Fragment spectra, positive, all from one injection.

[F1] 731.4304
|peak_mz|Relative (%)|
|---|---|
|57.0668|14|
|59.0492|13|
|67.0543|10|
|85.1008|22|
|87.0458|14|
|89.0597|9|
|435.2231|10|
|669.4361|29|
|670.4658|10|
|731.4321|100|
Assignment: Low-mass fragments fit 89.0597 C4H9O2+, 85.1008 C6H13+, 67.0543 C5H7+, 59.0492 C3H7O+. No confident formula. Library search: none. RT = 181 s

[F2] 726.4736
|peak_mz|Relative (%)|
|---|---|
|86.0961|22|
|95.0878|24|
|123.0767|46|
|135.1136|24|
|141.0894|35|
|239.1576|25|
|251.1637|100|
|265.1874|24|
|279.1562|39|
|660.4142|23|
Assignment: Low-mass fragments fit 86.0961 C5H12N+. No confident formula. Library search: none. RT = 181 s

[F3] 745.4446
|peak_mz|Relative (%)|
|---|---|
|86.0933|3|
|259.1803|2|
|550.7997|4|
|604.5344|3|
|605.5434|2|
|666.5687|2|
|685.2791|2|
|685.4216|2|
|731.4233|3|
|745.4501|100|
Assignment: Precursor loses C2H4O2 to 685.4216. No confident formula. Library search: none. RT = 179 s

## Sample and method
Organism or sample type: Antarctic bacteria
MS platform: Agilent QTOF
Medium: ISP4
Treatment: untreated control
Project: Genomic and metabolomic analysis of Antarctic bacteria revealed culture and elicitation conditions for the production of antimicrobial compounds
